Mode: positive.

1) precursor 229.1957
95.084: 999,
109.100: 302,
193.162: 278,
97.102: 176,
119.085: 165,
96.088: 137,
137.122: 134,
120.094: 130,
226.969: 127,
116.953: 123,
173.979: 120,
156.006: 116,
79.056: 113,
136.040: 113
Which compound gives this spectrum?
Best ion formula, uncertain: C12H25N2O2+. This scan alone may not settle the call. Some main peaks are unassigned, so the spectrum may be mixed. RT 698 s.

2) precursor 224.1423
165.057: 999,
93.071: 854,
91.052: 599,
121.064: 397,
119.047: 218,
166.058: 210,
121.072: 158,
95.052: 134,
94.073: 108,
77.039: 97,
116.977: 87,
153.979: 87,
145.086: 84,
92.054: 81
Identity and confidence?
Small ions: 93.071 C7H9+. RT 702 s.

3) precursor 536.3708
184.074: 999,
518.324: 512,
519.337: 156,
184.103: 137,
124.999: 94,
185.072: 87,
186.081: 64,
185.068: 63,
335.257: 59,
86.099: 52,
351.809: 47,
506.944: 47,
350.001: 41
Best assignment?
A weak lead: LPC 19:1, C27H54NO7P, [M+H]+. This scan alone may not settle the call. RT 714 s.
Peak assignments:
  124.999 C2H6O4P+

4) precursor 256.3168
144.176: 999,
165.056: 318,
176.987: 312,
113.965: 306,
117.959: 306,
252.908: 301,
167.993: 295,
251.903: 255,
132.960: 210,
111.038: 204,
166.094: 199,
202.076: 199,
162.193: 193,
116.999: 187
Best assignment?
Unknown. RT 742 s.

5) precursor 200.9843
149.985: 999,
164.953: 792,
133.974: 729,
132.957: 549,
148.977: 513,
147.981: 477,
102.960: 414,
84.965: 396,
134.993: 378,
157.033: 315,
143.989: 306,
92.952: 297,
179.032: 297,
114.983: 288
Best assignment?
Mass differences fit C3H2O3 to 114.983. RT 745 s.

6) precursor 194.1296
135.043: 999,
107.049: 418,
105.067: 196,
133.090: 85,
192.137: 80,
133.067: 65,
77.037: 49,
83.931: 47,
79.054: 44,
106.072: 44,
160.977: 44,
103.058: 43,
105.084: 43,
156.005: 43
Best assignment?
Formula candidates: C10H16N3O+ (score 0.17, explains 48%). RT 762 s.

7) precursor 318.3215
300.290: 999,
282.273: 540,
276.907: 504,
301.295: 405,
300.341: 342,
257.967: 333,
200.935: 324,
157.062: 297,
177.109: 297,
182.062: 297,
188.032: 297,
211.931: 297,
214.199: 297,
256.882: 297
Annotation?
Best ion formula, uncertain: C22H40N+. This scan alone may not settle the call. Some main peaks are unassigned, so the spectrum may be mixed. RT 763 s.

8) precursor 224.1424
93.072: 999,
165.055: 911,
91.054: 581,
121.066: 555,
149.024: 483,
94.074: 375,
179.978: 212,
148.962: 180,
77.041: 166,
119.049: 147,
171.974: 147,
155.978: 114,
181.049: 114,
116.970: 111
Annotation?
Small ions: 93.072 C7H9+. RT 765 s.

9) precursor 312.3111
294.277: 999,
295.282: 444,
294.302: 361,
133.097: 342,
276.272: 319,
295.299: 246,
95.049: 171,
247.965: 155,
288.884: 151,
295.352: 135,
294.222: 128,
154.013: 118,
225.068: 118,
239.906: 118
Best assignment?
No annotation. RT 768 s.

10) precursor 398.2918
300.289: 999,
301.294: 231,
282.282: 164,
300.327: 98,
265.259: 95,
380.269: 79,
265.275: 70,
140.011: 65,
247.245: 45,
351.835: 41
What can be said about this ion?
Best ion formula, uncertain: C22H40NO5+. This scan alone may not settle the call. RT 770 s.
Peak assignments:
  300.289 C18H38NO2+
  282.282 C18H36NO+
  247.245 C18H31+

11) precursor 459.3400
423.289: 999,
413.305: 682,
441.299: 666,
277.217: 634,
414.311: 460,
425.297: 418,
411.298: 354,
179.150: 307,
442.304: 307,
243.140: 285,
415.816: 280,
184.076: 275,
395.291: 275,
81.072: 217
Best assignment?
Small ions: 81.072 C6H9+. RT 771 s.

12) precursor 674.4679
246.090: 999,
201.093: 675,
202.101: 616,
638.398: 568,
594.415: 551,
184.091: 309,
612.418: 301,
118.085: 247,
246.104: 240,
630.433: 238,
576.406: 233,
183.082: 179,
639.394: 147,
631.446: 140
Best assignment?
Small ions: 118.085 C5H12NO2+. RT 776 s.

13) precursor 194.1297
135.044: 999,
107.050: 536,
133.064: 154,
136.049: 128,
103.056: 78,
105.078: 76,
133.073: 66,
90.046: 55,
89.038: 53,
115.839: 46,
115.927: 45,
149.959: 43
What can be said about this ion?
Formula candidates: C10H16N3O+ (score 0.31, explains 55%). RT 783 s.

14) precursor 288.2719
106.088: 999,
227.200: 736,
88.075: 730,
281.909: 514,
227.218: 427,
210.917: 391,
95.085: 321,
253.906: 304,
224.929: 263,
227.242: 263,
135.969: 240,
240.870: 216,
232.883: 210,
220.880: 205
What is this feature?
Small ions: 88.075 C4H10NO+. RT 784 s.

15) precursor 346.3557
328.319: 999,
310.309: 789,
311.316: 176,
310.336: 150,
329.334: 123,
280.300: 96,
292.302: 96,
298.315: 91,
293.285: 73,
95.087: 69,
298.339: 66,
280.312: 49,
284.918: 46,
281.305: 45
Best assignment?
Mass differences fit H2O + NH3 to 311.316. Small ions: 95.087 C7H11+. RT 790 s.

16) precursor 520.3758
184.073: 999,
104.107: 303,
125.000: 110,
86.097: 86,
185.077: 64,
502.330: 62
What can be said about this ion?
Best ion formula, uncertain: C27H55NO6P+. This scan alone may not settle the call. RT 813 s.
Peak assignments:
  184.073 C5H15NO4P+
  125.000 C2H6O4P+
  104.107 C5H14NO+
  86.097 C5H12N+

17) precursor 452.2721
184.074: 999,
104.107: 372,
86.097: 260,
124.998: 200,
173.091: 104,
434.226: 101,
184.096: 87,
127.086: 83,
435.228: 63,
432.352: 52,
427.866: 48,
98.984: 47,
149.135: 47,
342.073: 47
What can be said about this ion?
Small ions: 104.107 C5H14NO+, 86.097 C5H12N+. RT 814 s.

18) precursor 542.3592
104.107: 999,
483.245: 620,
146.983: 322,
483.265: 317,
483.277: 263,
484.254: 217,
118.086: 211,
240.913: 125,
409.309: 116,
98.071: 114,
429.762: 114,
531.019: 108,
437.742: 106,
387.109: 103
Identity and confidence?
Best ion formula, uncertain: C27H54NNaO6P+. Another ion of the same compound would help confirm this. RT 815 s.

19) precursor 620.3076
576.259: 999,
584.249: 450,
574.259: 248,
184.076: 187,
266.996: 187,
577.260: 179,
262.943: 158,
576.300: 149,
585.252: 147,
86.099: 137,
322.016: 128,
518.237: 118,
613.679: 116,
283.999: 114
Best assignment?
Mass differences fit C2H6O to 574.259. RT 816 s.

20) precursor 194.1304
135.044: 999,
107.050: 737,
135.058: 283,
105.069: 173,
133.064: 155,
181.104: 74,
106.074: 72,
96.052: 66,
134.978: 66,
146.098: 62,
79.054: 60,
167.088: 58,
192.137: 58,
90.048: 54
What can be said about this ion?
Best ion formula, uncertain: C10H16N3O+. This spectrum alone may not be enough to confirm it. RT 822 s.

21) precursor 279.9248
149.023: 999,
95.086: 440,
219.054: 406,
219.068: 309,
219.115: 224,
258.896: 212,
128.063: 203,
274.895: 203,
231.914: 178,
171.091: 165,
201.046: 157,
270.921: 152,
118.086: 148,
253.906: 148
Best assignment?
No annotation. RT 823 s.

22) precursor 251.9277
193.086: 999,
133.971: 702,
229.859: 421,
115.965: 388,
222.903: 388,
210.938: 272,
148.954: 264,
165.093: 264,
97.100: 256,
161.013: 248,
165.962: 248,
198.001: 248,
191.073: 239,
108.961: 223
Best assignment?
No annotation. RT 825 s.

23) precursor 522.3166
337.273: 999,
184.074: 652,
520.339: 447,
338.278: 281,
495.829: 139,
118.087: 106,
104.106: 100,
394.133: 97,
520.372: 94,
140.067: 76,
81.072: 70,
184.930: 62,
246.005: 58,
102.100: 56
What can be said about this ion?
Small ions: 118.087 C5H12NO2+, 104.106 C5H14NO+, 81.072 C6H9+. RT 828 s.

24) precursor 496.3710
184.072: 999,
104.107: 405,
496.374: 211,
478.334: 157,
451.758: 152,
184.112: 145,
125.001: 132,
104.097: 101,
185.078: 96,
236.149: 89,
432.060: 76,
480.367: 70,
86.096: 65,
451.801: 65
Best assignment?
Small ions: 104.107 C5H14NO+, 86.096 C5H12N+. RT 831 s.

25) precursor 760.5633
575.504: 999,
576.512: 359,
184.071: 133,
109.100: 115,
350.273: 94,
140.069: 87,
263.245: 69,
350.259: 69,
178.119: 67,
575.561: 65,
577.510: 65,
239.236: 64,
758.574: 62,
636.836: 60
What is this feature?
Best ion formula, uncertain: C41H79NO9P+. This scan alone may not settle the call. RT 834 s.
Peak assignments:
  575.504 C37H67O4+
  239.236 C16H31O+
  184.071 C5H15NO4P+
  140.069 C7H10NO2+
  109.100 C8H13+

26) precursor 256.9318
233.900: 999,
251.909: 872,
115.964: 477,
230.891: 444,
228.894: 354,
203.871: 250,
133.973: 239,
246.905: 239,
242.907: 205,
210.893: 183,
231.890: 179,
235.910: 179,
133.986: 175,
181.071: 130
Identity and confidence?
Best ion formula, uncertain: C4H9Cl3O4P+. This scan alone may not settle the call. Some main peaks are unassigned, so the spectrum may be mixed. RT 837 s.

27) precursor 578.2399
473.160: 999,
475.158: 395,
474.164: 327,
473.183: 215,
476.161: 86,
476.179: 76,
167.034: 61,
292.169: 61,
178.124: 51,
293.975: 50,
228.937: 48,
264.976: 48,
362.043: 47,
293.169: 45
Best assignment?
Formula candidates: C25H41NO12P+ (score 0.10, explains 100%). RT 840 s.

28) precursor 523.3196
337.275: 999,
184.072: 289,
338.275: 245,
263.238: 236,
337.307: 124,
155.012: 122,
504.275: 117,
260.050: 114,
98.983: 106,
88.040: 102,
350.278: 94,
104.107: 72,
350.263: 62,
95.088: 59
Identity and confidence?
Small ions: 104.107 C5H14NO+, 88.040 C3H6NO2+. RT 845 s.

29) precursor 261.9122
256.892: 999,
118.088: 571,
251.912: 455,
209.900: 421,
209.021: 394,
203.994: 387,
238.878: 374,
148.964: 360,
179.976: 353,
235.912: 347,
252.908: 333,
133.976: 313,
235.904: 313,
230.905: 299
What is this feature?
No confident match or formula. RT 847 s.
